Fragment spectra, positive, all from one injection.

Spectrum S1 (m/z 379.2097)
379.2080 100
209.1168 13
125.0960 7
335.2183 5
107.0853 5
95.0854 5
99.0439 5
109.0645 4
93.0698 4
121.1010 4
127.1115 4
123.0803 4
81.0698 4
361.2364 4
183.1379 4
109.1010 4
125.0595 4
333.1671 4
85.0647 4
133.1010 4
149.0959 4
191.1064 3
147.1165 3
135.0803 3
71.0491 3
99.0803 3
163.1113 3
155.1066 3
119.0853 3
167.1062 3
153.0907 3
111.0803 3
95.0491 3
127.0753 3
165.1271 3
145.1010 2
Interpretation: Ion formula probably C19H32NaO6+. Another ion of the same compound would help confirm this. It comes off at 302 s.
Peak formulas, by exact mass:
379.2080: C19H32NaO6+ precursor
335.2183: C18H32NaO4+ loss of CO2
333.1671: C17H26NaO5+ loss of C2H6O
209.1168: C12H17O3+ loss of C7H15NaO3
191.1064: C12H15O2+ loss of C7H17NaO4
183.1379: C11H19O2+ loss of C8H13NaO4
167.1062: C10H15O2+
165.1271: C11H17O+
163.1113: C11H15O+
155.1066: C9H15O2+
153.0907: C9H13O2+
149.0959: C10H13O+
147.1165: C11H15+
145.1010: C11H13+
135.0803: C9H11O+
133.1010: C10H13+
127.1115: C8H15O+
127.0753: C7H11O2+
125.0595: C7H9O2+
119.0853: C9H11+
111.0803: C7H11O+
109.1010: C8H13+
109.0645: C7H9O+
107.0853: C8H11+
99.0803: C6H11O+
99.0439: C5H7O2+
95.0854: C7H11+
95.0491: C6H7O+
93.0698: C7H9+
85.0647: C5H9O+
81.0698: C6H9+
71.0491: C4H7O+

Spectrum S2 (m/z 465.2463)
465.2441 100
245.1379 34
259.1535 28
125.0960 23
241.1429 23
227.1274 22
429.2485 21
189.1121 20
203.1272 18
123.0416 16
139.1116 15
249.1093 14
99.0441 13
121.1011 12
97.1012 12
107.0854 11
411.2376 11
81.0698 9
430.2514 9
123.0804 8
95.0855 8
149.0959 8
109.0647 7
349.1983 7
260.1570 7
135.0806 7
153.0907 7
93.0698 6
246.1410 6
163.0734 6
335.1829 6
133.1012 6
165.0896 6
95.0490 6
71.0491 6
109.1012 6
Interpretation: Ion formula probably C23H38NaO8+. It comes off at 300 s.
Peak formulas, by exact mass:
465.2441: C23H38NaO8+ precursor
429.2485: C22H37O8+ loss of CHNa
411.2376: C22H35O7+ loss of CH3NaO
349.1983: C18H30NaO5+ loss of C5H8O3
335.1829: C17H28NaO5+ loss of C6H10O3
259.1535: C13H23O5+
249.1093: C12H18NaO4+
245.1379: C12H21O5+
241.1429: C13H21O4+
227.1274: C12H19O4+
203.1272: C10H19O4+
189.1121: C9H17O4+
163.0734: C8H12NaO2+
153.0907: C9H13O2+
149.0959: C10H13O+
139.1116: C9H15O+
135.0806: C9H11O+
133.1012: C10H13+
123.0416: C5H8NaO2+
109.1012: C8H13+
109.0647: C7H9O+
107.0854: C8H11+
99.0441: C5H7O2+
97.1012: C7H13+
95.0855: C7H11+
95.0490: C6H7O+
93.0698: C7H9+
81.0698: C6H9+
71.0491: C4H7O+

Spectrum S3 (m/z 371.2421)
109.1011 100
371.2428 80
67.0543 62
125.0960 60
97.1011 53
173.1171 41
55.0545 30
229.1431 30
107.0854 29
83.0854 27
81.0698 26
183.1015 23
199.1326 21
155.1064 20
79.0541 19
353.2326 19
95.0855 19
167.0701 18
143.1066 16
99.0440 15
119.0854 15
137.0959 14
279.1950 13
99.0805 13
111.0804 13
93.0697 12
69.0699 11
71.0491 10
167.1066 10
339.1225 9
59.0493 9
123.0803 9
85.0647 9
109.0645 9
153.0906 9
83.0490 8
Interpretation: Ion C20H35O6+, likely [M+H]+ of C20H34O6; structure open. A better scan would help confirm this. It comes off at 295 s.
Peak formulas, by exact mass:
371.2428: C20H35O6+ precursor
353.2326: C20H33O5+ loss of H2O
279.1950: C17H27O3+ loss of C3H8O3
229.1431: C12H21O4+ loss of C8H14O2
199.1326: C11H19O3+ loss of C9H16O3
183.1015: C10H15O3+ loss of C10H20O3
173.1171: C9H17O3+ loss of C11H18O3
167.1066: C10H15O2+
167.0701: C9H11O3+
155.1064: C9H15O2+
153.0906: C9H13O2+
143.1066: C8H15O2+
137.0959: C9H13O+
119.0854: C9H11+
111.0804: C7H11O+
109.1011: C8H13+
109.0645: C7H9O+
107.0854: C8H11+
99.0805: C6H11O+
99.0440: C5H7O2+
97.1011: C7H13+
95.0855: C7H11+
93.0697: C7H9+
85.0647: C5H9O+
83.0854: C6H11+
83.0490: C5H7O+
81.0698: C6H9+
79.0541: C6H7+
71.0491: C4H7O+
69.0699: C5H9+
67.0543: C5H7+
59.0493: C3H7O+
55.0545: C4H7+

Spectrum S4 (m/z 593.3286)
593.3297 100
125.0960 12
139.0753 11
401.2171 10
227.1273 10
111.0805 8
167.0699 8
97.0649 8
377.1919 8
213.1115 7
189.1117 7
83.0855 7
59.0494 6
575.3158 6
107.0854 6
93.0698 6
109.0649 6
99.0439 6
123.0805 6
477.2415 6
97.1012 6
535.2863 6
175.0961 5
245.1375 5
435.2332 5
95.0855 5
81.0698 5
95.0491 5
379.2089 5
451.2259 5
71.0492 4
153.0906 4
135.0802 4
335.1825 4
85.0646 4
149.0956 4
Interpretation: Ion formula probably C30H50NaO10+. A better scan would help confirm this. It comes off at 299 s.
Peak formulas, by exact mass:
593.3297: C30H50NaO10+ precursor
535.2863: C27H44NaO9+ loss of C3H6O
401.2171: C20H33O8+ loss of C10H17NaO2
379.2089: C19H32NaO6+
377.1919: C19H30NaO6+
335.1825: C17H28NaO5+
245.1375: C12H21O5+
227.1273: C12H19O4+
213.1115: C11H17O4+
189.1117: C9H17O4+
175.0961: C8H15O4+
167.0699: C9H11O3+
153.0906: C9H13O2+
149.0956: C10H13O+
139.0753: C8H11O2+
135.0802: C9H11O+
111.0805: C7H11O+
109.0649: C7H9O+
107.0854: C8H11+
99.0439: C5H7O2+
97.1012: C7H13+
97.0649: C6H9O+
95.0855: C7H11+
95.0491: C6H7O+
93.0698: C7H9+
85.0646: C5H9O+
83.0855: C6H11+
81.0698: C6H9+
71.0492: C4H7O+
59.0494: C3H7O+

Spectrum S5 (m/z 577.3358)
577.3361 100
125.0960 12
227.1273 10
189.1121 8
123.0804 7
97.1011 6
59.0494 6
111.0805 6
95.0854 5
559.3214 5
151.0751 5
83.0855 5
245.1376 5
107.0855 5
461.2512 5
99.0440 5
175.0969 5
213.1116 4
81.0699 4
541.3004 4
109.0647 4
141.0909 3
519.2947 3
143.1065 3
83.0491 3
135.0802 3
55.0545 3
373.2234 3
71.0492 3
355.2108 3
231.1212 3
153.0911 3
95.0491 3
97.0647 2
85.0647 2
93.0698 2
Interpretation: Ion formula probably C30H50NaO9+. A better scan would help confirm this. It comes off at 297 s.
Peak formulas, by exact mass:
577.3361: C30H50NaO9+ precursor
461.2512: C24H38NaO7+ loss of C6H12O2
355.2108: C19H31O6+
245.1376: C12H21O5+
227.1273: C12H19O4+
213.1116: C11H17O4+
189.1121: C9H17O4+
175.0969: C8H15O4+
153.0911: C9H13O2+
151.0751: C9H11O2+
143.1065: C8H15O2+
141.0909: C8H13O2+
135.0802: C9H11O+
111.0805: C7H11O+
109.0647: C7H9O+
107.0855: C8H11+
99.0440: C5H7O2+
97.1011: C7H13+
97.0647: C6H9O+
95.0854: C7H11+
95.0491: C6H7O+
93.0698: C7H9+
85.0647: C5H9O+
83.0855: C6H11+
83.0491: C5H7O+
81.0699: C6H9+
71.0492: C4H7O+
59.0494: C3H7O+
55.0545: C4H7+

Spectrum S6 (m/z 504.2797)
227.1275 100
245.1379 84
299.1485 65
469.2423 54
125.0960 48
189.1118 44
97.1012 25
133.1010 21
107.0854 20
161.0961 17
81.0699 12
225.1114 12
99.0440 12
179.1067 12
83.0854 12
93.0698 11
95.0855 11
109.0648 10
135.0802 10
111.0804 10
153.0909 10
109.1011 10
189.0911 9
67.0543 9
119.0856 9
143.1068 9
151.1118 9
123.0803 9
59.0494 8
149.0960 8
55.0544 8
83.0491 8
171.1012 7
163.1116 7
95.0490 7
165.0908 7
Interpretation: Ion formula probably C24H42NO10+. It comes off at 300 s.
Peak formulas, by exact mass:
469.2423: C24H37O9+ loss of H2O + NH3
299.1485: C15H23O6+
245.1379: C12H21O5+
227.1275: C12H19O4+
225.1114: C12H17O4+
189.1118: C9H17O4+
189.0911: C12H13O2+
179.1067: C11H15O2+
171.1012: C9H15O3+
165.0908: C10H13O2+
163.1116: C11H15O+
161.0961: C11H13O+
153.0909: C9H13O2+
151.1118: C10H15O+
149.0960: C10H13O+
143.1068: C8H15O2+
135.0802: C9H11O+
133.1010: C10H13+
119.0856: C9H11+
111.0804: C7H11O+
109.1011: C8H13+
109.0648: C7H9O+
107.0854: C8H11+
99.0440: C5H7O2+
97.1012: C7H13+
95.0855: C7H11+
95.0490: C6H7O+
93.0698: C7H9+
83.0854: C6H11+
83.0491: C5H7O+
81.0699: C6H9+
67.0543: C5H7+
59.0494: C3H7O+
55.0544: C4H7+

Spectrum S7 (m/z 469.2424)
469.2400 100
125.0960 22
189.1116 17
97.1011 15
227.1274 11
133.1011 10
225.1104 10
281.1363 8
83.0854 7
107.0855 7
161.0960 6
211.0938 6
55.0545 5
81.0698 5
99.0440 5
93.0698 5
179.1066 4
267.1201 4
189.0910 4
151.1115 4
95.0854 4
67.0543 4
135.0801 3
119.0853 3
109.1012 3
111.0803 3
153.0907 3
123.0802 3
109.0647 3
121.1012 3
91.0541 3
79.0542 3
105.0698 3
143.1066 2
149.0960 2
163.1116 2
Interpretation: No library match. No confident formula. Low-mass fragments fit 163.1116 C11H15O+, 151.1115 C10H15O+, 149.0960 C10H13O+, 143.1066 C8H15O2+, 135.0801 C9H11O+, 133.1011 C10H13+, 119.0853 C9H11+, 111.0803 C7H11O+, 109.1012 C8H13+, 109.0647 C7H9O+, 107.0855 C8H11+, 105.0698 C8H9+, 99.0440 C5H7O2+, 97.1011 C7H13+, 95.0854 C7H11+, 93.0698 C7H9+, 91.0541 C7H7+, 83.0854 C6H11+, 81.0698 C6H9+, 79.0542 C6H7+, 67.0543 C5H7+, 55.0545 C4H7+. It comes off at 301 s.

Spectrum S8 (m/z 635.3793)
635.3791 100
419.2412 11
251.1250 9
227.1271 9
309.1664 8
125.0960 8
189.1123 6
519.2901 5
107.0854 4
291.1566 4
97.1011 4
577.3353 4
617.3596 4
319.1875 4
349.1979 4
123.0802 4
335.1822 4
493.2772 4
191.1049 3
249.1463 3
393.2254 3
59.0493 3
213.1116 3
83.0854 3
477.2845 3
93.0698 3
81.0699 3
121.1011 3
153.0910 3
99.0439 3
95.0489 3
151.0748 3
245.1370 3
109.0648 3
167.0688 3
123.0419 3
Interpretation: Ion C35H55O10+, likely [M+H]+ of C35H54O10; structure open. A better scan would help confirm this. It comes off at 302 s.
Structure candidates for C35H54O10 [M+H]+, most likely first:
C=C(C)C1CCC(C)=CC1c1c(OC(=O)COCCOCCOC)cc(CCCCC)cc1OC(=O)COCCOCCOC: 31%
something else: 69%
Peak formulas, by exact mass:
635.3791: C35H55O10+ precursor
577.3353: C32H49O9+ loss of C3H6O
477.2845: C27H41O7+ loss of C8H14O3
419.2412: C24H35O6+
227.1271: C12H19O4+
213.1116: C11H17O4+
189.1123: C9H17O4+
153.0910: C9H13O2+
151.0748: C9H11O2+
109.0648: C7H9O+
107.0854: C8H11+
99.0439: C5H7O2+
97.1011: C7H13+
95.0489: C6H7O+
93.0698: C7H9+
83.0854: C6H11+
81.0699: C6H9+
59.0493: C3H7O+

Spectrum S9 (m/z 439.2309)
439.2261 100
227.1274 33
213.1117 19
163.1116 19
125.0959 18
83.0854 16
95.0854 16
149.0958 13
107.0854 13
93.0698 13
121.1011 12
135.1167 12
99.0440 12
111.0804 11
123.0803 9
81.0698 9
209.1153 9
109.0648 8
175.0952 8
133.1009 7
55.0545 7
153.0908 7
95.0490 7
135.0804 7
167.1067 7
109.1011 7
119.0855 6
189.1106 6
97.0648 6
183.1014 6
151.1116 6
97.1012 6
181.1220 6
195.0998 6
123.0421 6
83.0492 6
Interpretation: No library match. Tentative formulas, best first: C23H35O8+ 0.19. Low-mass fragments fit 167.1067 C10H15O2+, 163.1116 C11H15O+, 151.1116 C10H15O+, 149.0958 C10H13O+, 135.1167 C10H15+, 135.0804 C9H11O+, 133.1009 C10H13+, 119.0855 C9H11+, 111.0804 C7H11O+, 109.1011 C8H13+, 109.0648 C7H9O+, 107.0854 C8H11+, 99.0440 C5H7O2+, 97.1012 C7H13+, 97.0648 C6H9O+, 95.0854 C7H11+, 95.0490 C6H7O+, 93.0698 C7H9+, 83.0854 C6H11+, 83.0492 C5H7O+, 81.0698 C6H9+, 55.0545 C4H7+. It comes off at 297 s.

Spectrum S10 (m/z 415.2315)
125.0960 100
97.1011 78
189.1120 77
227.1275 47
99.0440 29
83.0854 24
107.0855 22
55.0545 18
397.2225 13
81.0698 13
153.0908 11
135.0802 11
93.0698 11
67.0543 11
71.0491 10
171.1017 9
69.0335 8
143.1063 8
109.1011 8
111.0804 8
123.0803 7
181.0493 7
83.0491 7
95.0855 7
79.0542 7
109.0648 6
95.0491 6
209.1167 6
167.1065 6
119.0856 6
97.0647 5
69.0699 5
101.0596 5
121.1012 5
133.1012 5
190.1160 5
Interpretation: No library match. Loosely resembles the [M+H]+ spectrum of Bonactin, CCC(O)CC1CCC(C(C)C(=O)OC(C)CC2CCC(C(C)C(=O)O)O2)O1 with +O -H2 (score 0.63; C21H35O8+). Tentative formulas, best first: C21H35O8+ 0.81. Under C21H35O8+: fragment formulas: 397.2225 C21H33O7+, 227.1275 C12H19O4+, 209.1167 C12H17O3+, 189.1120 C9H17O4+, 181.0493 C9H9O4+, 171.1017 C9H15O3+, 167.1065 C10H15O2+, 153.0908 C9H13O2+, 143.1063 C8H15O2+, 135.0802 C9H11O+, 133.1012 C10H13+, 119.0856 C9H11+, 111.0804 C7H11O+, 109.1011 C8H13+, 109.0648 C7H9O+, 107.0855 C8H11+, 101.0596 C5H9O2+, 99.0440 C5H7O2+, 97.1011 C7H13+, 97.0647 C6H9O+, 95.0855 C7H11+, 95.0491 C6H7O+, 93.0698 C7H9+, 83.0854 C6H11+, 83.0491 C5H7O+, 81.0698 C6H9+, 79.0542 C6H7+, 71.0491 C4H7O+, 69.0699 C5H9+, 69.0335 C4H5O+, 67.0543 C5H7+, 55.0545 C4H7+. It comes off at 296 s.

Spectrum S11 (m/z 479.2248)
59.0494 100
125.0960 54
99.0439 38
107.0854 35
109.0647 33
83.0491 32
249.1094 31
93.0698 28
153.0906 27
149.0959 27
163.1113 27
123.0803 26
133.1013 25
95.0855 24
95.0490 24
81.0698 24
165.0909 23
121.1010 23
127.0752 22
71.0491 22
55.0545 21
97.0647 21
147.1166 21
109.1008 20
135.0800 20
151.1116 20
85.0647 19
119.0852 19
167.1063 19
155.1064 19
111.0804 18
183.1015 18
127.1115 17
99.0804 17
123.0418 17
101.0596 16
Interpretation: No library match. Tentative formulas, best first: C23H36NaO9+ 0.29; C29H35O4S+ 0.18. Low-mass fragments fit 163.1113 C11H15O+, 155.1064 C9H15O2+, 151.1116 C10H15O+, 149.0959 C10H13O+, 147.1166 C11H15+, 135.0800 C9H11O+, 133.1013 C10H13+, 127.1115 C8H15O+, 127.0752 C7H11O2+, 119.0852 C9H11+, 111.0804 C7H11O+, 109.1008 C8H13+, 109.0647 C7H9O+, 107.0854 C8H11+, 101.0596 C5H9O2+, 99.0804 C6H11O+, 99.0439 C5H7O2+, 97.0647 C6H9O+, 95.0855 C7H11+, 95.0490 C6H7O+, 93.0698 C7H9+, 85.0647 C5H9O+, 83.0491 C5H7O+, 81.0698 C6H9+, 71.0491 C4H7O+, 59.0494 C3H7O+, 55.0545 C4H7+. It comes off at 302 s.

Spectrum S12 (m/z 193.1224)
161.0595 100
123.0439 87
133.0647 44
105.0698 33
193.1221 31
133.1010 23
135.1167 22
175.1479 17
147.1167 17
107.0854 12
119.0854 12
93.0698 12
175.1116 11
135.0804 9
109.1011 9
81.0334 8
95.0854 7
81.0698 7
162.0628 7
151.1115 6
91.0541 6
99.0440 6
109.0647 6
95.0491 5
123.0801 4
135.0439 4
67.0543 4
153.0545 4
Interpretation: Ion formula C12H17O2+; adduct and structure open. It comes off at 297 s.
Peak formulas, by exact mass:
193.1221: C12H17O2+ precursor
175.1116: C12H15O+ loss of H2O
151.1115: C10H15O+ loss of C2H2O
147.1167: C11H15+ loss of CH2O2
135.1167: C10H15+ loss of C2H2O2
135.0804: C9H11O+ loss of C3H6O
135.0439: C8H7O2+ loss of C4H10
133.1010: C10H13+ loss of C2H4O2
133.0647: C9H9O+ loss of C3H8O
123.0439: C7H7O2+ loss of C5H10
119.0854: C9H11+ loss of C3H6O2
109.1011: C8H13+ loss of C4H4O2
109.0647: C7H9O+ loss of C5H8O
107.0854: C8H11+ loss of C4H6O2
105.0698: C8H9+ loss of C4H8O2
99.0440: C5H7O2+ loss of C7H10
95.0854: C7H11+ loss of C5H6O2
95.0491: C6H7O+ loss of C6H10O
93.0698: C7H9+ loss of C5H8O2
91.0541: C7H7+ loss of C5H10O2
81.0698: C6H9+ loss of C6H8O2
81.0334: C5H5O+ loss of C7H12O
67.0543: C5H7+ loss of C7H10O2

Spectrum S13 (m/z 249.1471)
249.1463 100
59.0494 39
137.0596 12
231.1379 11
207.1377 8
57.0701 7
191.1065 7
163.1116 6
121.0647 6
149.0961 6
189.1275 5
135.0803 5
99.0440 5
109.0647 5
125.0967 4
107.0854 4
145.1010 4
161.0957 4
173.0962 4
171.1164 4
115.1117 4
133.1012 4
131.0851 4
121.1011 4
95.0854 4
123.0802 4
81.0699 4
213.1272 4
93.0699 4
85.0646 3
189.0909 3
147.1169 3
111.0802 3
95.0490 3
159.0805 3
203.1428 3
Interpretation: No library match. No confident formula. Losses from the precursor: C2H2O to 207.1377. Low-mass fragments fit 171.1164 C13H15+, 163.1116 C11H15O+, 149.0961 C10H13O+, 147.1169 C11H15+, 145.1010 C11H13+, 137.0596 C8H9O2+, 135.0803 C9H11O+, 133.1012 C10H13+, 131.0851 C10H11+, 121.0647 C8H9O+, 115.1117 C7H15O+, 111.0802 C7H11O+, 109.0647 C7H9O+, 107.0854 C8H11+, 99.0440 C5H7O2+, 95.0854 C7H11+, 95.0490 C6H7O+, 93.0699 C7H9+, 85.0646 C5H9O+, 81.0699 C6H9+, 59.0494 C3H7O+, 57.0701 C4H9+. It comes off at 296 s.

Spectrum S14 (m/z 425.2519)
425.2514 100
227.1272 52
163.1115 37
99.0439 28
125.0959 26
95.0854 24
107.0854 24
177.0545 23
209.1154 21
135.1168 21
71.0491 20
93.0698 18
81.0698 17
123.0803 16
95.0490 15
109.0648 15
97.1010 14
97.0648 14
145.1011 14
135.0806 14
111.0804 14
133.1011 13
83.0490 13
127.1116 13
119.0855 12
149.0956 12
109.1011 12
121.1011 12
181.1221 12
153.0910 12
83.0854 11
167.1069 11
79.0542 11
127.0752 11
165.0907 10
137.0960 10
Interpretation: Ion C21H38NaO7+, likely [M+Na]+ of C21H38O7; structure open. A better scan would help confirm this. It comes off at 303 s.
Peak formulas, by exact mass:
425.2514: C21H38NaO7+ precursor
227.1272: C12H19O4+ loss of C9H19NaO3
209.1154: C10H18NaO3+
181.1221: C11H17O2+
177.0545: C10H9O3+
167.1069: C10H15O2+
165.0907: C10H13O2+
163.1115: C11H15O+
153.0910: C9H13O2+
149.0956: C10H13O+
145.1011: C11H13+
137.0960: C9H13O+
135.1168: C10H15+
135.0806: C9H11O+
133.1011: C10H13+
127.1116: C8H15O+
127.0752: C7H11O2+
119.0855: C9H11+
111.0804: C7H11O+
109.1011: C8H13+
109.0648: C7H9O+
107.0854: C8H11+
99.0439: C5H7O2+
97.1010: C7H13+
97.0648: C6H9O+
95.0854: C7H11+
95.0490: C6H7O+
93.0698: C7H9+
83.0854: C6H11+
83.0490: C5H7O+
81.0698: C6H9+
79.0542: C6H7+
71.0491: C4H7O+

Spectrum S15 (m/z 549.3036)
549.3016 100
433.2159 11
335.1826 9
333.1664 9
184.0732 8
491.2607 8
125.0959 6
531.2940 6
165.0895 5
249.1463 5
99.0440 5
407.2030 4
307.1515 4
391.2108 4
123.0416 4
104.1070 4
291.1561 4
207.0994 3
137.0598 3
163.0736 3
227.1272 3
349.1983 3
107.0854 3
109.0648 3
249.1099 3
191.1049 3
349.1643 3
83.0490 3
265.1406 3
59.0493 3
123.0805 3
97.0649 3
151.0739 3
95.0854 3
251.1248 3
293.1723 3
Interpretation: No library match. No confident formula. Losses from the precursor: H2O to 531.2940. Low-mass fragments fit 137.0598 C8H9O2+, 109.0648 C7H9O+, 107.0854 C8H11+, 104.1070 C5H14NO+, 99.0440 C5H7O2+, 97.0649 C6H9O+, 95.0854 C7H11+, 83.0490 C5H7O+, 59.0493 C3H7O+. Commonly read as 104.1070 (choline), though other structures fit. It comes off at 299 s.

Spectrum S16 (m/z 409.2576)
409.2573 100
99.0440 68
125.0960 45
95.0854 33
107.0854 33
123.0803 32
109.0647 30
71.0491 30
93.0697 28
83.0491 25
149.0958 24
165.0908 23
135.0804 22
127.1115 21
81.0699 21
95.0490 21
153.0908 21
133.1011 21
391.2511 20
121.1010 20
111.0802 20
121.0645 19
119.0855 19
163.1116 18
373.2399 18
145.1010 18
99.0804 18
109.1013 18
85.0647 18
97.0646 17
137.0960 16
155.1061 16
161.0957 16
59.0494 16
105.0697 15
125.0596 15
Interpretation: Ion formula probably C23H37O6+. Another ion of the same compound would help confirm this. It comes off at 303 s.
Peak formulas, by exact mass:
409.2573: C23H37O6+ precursor
165.0908: C10H13O2+
163.1116: C11H15O+
161.0957: C11H13O+
155.1061: C9H15O2+
153.0908: C9H13O2+
149.0958: C10H13O+
145.1010: C11H13+
137.0960: C9H13O+
135.0804: C9H11O+
133.1011: C10H13+
127.1115: C8H15O+
125.0596: C7H9O2+
121.0645: C8H9O+
119.0855: C9H11+
111.0802: C7H11O+
109.1013: C8H13+
109.0647: C7H9O+
107.0854: C8H11+
105.0697: C8H9+
99.0804: C6H11O+
99.0440: C5H7O2+
97.0646: C6H9O+
95.0854: C7H11+
95.0490: C6H7O+
93.0697: C7H9+
85.0647: C5H9O+
83.0491: C5H7O+
81.0699: C6H9+
71.0491: C4H7O+
59.0494: C3H7O+

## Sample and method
MS platform: Q Exactive
Run type: blank
Method: C18 positive ESI Q Exactive Plus
Dataset: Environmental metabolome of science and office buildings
